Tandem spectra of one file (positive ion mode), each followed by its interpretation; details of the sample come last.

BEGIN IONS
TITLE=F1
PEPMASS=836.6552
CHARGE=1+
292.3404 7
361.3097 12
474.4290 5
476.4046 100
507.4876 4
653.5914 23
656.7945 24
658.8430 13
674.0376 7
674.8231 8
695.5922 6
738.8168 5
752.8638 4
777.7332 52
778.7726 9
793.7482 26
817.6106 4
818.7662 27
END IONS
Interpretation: The ion is C49H91NO7P+. This scan alone may not settle the call. Retention time: 64.9 min.

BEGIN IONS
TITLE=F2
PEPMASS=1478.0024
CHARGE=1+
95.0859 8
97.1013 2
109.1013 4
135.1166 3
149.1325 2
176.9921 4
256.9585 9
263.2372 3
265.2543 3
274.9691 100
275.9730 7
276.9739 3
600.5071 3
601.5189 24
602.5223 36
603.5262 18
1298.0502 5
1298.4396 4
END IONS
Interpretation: Main product ions: 274.9691 C3H10NaO9P2+, 256.9585 C3H8NaO8P2+, 95.0859 C7H11+. Tentatively the lipid CL 72:5 (C81H148O17P2, [M+Na]+). Retention time: 65.0 min.

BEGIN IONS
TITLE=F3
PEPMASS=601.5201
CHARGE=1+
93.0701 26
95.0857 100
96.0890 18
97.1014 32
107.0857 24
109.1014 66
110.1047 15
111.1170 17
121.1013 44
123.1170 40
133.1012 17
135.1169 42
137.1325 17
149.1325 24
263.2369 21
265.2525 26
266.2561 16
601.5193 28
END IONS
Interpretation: Assigned ions: 135.1169 C10H15+, 121.1013 C9H13+, 109.1014 C8H13+, 95.0857 C7H11+. Likely formula C39H70O5 ([M+H-H2O]+, ion C39H69O4+). Retention time: 65.0 min.

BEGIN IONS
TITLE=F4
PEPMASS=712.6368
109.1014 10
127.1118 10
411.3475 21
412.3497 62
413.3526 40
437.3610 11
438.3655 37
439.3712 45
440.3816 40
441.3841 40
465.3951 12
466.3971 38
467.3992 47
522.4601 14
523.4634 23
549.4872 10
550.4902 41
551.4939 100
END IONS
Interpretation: Tentative composition C43H84NO6+. What was isolated is the M+2 isotope of that ion. Retention time: 65.3 min.

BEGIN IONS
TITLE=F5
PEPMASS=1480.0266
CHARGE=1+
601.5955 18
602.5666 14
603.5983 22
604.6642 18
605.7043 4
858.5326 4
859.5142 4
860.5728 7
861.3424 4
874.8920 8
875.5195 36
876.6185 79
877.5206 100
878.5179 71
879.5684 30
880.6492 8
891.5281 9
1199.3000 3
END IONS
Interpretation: Tentative composition C83H149O17P2+. This ion alone may not settle the call. Much of the strong signal is not assigned to this ion. Retention time: 65.4 min.

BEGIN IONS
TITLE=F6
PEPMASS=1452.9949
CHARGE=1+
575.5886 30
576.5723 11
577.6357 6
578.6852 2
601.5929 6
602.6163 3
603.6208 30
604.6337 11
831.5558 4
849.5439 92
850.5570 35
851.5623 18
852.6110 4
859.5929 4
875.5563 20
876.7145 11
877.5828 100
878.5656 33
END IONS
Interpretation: Tentative composition C79H146NaO17P2+. What was isolated is the M+1 isotope of that ion. Retention time: 65.6 min.

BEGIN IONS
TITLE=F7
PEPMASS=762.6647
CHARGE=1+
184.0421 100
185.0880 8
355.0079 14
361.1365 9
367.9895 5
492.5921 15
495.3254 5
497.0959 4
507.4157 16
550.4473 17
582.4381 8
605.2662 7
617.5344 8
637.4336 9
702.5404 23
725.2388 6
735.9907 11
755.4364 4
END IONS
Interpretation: The ion is C47H88NO6+. This scan alone may not settle the call. Retention time: 65.7 min.

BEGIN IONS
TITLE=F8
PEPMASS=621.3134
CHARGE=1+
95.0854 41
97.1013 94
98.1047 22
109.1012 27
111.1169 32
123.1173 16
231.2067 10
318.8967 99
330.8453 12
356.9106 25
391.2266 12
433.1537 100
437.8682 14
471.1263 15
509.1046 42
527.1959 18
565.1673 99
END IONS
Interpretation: Low-mass fragments fit 123.1173 C9H15+, 111.1169 C8H15+, 109.1012 C8H13+, 97.1013 C7H13+, 95.0854 C7H11+. No formula scored well. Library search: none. Retention time: 65.9 min.

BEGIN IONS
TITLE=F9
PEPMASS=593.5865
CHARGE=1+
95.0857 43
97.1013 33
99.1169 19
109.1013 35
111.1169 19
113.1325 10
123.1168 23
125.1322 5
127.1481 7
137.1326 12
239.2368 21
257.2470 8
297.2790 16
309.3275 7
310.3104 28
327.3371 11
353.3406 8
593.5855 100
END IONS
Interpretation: Tentative formulas, best first: C39H77O3+, score 0.66. Top candidate: [M+H]+ of C39H76O3. Assuming C39H77O3+: fragment formulas: 239.2368 C16H31O+, 123.1168 C9H15+, 111.1169 C8H15+, 109.1013 C8H13+, 97.1013 C7H13+, 95.0857 C7H11+. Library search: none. Retention time: 65.9 min.

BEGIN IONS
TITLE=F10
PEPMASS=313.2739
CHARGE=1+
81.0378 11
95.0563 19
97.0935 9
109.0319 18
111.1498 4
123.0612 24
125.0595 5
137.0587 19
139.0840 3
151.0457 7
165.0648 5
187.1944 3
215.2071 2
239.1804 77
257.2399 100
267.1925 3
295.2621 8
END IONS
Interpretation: The ion is C19H37O3+. This scan alone may not settle the call. Retention time: 66.0 min.

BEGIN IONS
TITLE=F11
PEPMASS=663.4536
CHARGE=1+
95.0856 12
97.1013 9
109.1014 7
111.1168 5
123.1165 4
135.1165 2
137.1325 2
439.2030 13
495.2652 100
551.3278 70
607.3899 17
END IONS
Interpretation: Neutral losses: C4H8 to 607.3899. Fragment formulas: 607.3899 C38H56O4P+, 551.3278 C34H48O4P+, 495.2652 C30H40O4P+, 439.2030 C26H32O4P+, 97.1013 C7H13+, 95.0856 C7H11+. Likely Tris(2,4-di-tert-butylphenyl)phosphate, CC(C)(C)c1ccc(OP(=O)(Oc2ccc(C(C)(C)C)cc2C(C)(C)C)Oc2ccc(C(C)(C)C)cc2C(C)(C)C)c(C(C)(C)C)c1 (C42H63O4P, [M+H]+). Likely class: Organic phosphoric acids and derivatives. Retention time: 66.0 min.
Possible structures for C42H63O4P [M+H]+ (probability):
  Tris(2,4-di-tert-butylphenyl)phosphate, CC(C)(C)c1ccc(OP(=O)(Oc2ccc(C(C)(C)C)cc2C(C)(C)C)Oc2ccc(C(C)(C)C)cc2C(C)(C)C)c(C(C)(C)C)c1: 0.78
  tris(3,5-ditert-butylphenyl) phosphate, CC(C)(C)c1cc(OP(=O)(Oc2cc(C(C)(C)C)cc(C(C)(C)C)c2)Oc2cc(C(C)(C)C)cc(C(C)(C)C)c2)cc(C(C)(C)C)c1: 0.04
  other: 0.18

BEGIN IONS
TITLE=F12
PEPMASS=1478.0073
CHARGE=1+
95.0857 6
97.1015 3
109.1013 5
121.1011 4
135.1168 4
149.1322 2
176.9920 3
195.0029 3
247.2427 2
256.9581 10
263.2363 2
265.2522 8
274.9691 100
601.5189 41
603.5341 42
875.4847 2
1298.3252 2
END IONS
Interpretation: Assigned ions: 274.9691 C3H10NaO9P2+, 256.9581 C3H8NaO8P2+. Tentatively the lipid CL 72:5 (C81H148O17P2, [M+Na]+). Retention time: 66.0 min.

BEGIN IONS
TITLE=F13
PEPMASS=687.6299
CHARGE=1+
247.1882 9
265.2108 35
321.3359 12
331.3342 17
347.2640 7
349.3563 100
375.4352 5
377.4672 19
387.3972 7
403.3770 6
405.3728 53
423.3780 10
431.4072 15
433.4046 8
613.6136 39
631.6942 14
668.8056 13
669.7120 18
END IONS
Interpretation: Tentative composition C45H83O4+. Retention time: 66.1 min.

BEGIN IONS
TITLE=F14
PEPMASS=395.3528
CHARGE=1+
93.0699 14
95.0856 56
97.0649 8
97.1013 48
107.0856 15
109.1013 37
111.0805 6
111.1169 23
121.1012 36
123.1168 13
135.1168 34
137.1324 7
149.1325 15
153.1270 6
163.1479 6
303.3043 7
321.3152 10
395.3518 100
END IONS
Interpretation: Assigned ions: 135.1168 C10H15+, 121.1012 C9H13+, 111.1169 C8H15+, 109.1013 C8H13+, 97.1013 C7H13+, 95.0856 C7H11+. Tentatively the lipid MG 22:1 (C25H48O4, [M+H-H2O]+). Retention time: 66.1 min.

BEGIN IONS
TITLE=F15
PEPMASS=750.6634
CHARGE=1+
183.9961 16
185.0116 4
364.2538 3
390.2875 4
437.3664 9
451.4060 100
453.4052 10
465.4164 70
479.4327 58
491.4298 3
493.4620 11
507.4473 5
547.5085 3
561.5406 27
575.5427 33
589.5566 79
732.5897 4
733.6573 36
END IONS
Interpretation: Tentative composition C46H88NO6+. This scan alone may not settle the call. Retention time: 66.2 min.

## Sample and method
Organism: Homo sapiens
MS platform: LTQ Orbitrap Velos
Time: 12 h
Treatment: mock infection
Strain: Calu-3
Extract: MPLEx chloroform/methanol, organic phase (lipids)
Material: cultured lung cells, lipid extract
Method: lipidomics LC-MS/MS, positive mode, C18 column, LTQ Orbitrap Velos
Title: Human Calu-3 cell lipidome response to H1N1
MassIVE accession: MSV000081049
